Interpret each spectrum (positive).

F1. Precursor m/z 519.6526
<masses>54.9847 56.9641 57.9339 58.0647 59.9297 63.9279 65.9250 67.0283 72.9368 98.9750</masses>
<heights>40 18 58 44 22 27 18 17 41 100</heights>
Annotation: Likely inorganic or metal-containing ion. tR 1359 s.

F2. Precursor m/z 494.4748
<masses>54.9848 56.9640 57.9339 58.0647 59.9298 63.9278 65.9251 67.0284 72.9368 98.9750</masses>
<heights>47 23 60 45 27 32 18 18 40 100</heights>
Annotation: Small ions: 58.0647 C3H8N+. tR 1360 s.

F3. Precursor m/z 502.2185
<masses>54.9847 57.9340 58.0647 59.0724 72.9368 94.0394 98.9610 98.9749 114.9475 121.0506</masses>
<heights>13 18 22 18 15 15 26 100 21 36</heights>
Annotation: Small ions: 58.0647 C3H8N+. tR 1360 s.

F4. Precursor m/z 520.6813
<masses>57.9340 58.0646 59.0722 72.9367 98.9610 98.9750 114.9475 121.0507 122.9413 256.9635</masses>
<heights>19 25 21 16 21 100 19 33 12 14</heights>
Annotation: Likely inorganic or metal-containing ion. tR 1361 s.

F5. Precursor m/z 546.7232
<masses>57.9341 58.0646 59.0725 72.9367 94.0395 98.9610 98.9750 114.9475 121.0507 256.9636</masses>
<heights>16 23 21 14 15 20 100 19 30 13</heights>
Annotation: Likely inorganic or metal-containing ion. tR 1362 s.

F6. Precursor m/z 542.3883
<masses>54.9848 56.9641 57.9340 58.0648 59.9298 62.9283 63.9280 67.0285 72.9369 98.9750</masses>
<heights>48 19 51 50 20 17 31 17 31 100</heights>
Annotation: Small ions: 58.0648 C3H8N+. tR 1362 s.

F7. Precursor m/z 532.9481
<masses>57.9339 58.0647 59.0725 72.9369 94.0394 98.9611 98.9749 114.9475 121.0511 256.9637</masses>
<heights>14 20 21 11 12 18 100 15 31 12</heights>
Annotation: Likely inorganic or metal-containing ion. tR 1362 s.

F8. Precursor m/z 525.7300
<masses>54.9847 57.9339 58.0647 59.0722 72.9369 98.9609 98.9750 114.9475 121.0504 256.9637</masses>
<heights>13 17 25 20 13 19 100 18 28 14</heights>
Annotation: Likely inorganic or metal-containing ion. tR 1364 s.

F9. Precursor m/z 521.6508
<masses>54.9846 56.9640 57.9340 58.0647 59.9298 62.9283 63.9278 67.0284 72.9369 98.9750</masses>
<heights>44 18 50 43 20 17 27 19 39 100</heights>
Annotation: Likely inorganic or metal-containing ion. tR 1364 s.

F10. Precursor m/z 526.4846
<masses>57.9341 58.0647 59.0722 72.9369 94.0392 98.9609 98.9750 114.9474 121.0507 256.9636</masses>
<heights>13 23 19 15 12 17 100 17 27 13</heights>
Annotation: Unknown. tR 1365 s.

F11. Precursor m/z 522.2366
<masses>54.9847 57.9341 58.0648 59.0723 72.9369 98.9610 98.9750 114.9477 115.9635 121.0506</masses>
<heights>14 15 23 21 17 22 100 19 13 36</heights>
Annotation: Small ions: 58.0648 C3H8N+. tR 1366 s.

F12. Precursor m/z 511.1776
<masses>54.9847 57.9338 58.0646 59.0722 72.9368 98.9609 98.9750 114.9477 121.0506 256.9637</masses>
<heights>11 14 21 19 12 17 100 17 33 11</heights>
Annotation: Unassigned. tR 1366 s.

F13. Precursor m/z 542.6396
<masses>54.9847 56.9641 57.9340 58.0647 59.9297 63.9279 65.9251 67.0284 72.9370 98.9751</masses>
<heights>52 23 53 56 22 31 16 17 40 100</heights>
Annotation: Likely inorganic or metal-containing ion. tR 1367 s.

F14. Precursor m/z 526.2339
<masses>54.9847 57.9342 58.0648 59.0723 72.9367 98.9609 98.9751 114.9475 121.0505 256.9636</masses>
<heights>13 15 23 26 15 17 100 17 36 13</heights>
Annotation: Small ions: 58.0648 C3H8N+. tR 1369 s.

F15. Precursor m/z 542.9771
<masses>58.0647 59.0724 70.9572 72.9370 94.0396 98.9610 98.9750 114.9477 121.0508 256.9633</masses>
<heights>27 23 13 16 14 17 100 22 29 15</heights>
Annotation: Likely inorganic or metal-containing ion. tR 1370 s.

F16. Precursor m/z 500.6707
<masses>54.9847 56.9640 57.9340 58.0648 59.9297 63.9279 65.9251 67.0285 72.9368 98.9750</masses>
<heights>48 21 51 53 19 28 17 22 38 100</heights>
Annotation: Likely inorganic or metal-containing ion. tR 1370 s.

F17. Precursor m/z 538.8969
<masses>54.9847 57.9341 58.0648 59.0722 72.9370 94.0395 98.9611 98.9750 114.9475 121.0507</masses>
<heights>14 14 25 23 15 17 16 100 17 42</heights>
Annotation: Likely inorganic or metal-containing ion. tR 1371 s.

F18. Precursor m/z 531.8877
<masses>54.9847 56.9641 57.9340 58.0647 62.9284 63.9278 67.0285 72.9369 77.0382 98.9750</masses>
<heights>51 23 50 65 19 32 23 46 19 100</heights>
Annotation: Likely inorganic or metal-containing ion. tR 1373 s.

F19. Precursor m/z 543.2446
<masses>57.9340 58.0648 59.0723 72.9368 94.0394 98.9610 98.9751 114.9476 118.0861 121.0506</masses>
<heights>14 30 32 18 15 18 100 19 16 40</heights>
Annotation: Small ions: 118.0861 C5H12NO2+, 58.0648 C3H8N+. tR 1373 s.

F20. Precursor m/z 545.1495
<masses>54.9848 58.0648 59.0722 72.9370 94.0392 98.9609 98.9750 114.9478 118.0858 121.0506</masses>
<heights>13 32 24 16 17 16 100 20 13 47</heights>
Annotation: Small ions: 58.0648 C3H8N+. tR 1375 s.

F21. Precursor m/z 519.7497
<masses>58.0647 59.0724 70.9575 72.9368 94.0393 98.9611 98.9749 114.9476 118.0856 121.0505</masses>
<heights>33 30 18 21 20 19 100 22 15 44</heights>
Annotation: Likely inorganic or metal-containing ion. tR 1376 s.

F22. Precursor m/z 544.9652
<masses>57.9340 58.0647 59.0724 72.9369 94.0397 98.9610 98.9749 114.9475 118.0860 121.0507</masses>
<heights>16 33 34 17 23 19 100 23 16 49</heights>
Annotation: Likely inorganic or metal-containing ion. tR 1378 s.

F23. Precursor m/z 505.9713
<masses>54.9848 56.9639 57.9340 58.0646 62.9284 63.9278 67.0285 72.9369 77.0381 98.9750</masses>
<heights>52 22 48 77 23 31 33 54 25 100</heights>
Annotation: Likely inorganic or metal-containing ion. tR 1379 s.

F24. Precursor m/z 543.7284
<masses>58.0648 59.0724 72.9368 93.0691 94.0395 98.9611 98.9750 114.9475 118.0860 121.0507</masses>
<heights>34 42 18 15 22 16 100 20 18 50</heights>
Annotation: Likely inorganic or metal-containing ion. tR 1379 s.

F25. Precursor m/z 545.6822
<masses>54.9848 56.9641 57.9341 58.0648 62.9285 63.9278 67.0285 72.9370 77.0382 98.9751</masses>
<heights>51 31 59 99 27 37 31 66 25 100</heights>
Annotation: Likely inorganic or metal-containing ion. tR 1380 s.

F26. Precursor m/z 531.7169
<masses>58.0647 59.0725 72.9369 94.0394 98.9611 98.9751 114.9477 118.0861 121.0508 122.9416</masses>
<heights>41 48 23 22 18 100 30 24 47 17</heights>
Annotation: Likely inorganic or metal-containing ion. tR 1381 s.

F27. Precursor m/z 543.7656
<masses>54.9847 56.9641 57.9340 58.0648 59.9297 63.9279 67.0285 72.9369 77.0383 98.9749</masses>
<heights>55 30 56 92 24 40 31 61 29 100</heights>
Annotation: Likely inorganic or metal-containing ion. tR 1381 s.

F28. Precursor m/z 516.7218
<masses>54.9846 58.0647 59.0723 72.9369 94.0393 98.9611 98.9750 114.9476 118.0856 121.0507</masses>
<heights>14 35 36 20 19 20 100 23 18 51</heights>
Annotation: Likely inorganic or metal-containing ion. tR 1382 s.

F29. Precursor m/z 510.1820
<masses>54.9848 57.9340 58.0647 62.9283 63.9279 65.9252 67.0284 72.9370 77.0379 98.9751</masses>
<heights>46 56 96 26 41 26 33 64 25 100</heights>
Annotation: Small ions: 58.0647 C3H8N+. tR 1383 s.

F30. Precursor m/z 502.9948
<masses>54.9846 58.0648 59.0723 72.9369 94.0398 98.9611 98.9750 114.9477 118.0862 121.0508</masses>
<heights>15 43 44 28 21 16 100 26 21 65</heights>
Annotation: Likely inorganic or metal-containing ion. tR 1383 s.

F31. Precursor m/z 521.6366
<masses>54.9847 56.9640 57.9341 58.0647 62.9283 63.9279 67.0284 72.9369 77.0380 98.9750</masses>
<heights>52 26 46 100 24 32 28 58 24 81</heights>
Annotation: Likely inorganic or metal-containing ion. tR 1384 s.

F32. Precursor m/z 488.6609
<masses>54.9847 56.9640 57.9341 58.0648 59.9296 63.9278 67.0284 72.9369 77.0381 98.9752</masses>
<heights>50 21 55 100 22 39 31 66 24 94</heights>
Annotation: Likely inorganic or metal-containing ion. tR 1384 s.

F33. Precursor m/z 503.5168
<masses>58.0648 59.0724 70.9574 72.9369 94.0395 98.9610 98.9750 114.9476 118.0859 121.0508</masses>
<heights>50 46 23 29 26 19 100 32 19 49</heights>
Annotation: Likely inorganic or metal-containing ion. tR 1385 s.

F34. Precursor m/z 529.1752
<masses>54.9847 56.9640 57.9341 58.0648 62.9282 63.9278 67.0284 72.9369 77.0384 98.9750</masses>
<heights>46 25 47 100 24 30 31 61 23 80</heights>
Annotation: Small ions: 77.0384 C6H5+, 58.0648 C3H8N+. tR 1387 s.

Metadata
Source given for the study: Water
Study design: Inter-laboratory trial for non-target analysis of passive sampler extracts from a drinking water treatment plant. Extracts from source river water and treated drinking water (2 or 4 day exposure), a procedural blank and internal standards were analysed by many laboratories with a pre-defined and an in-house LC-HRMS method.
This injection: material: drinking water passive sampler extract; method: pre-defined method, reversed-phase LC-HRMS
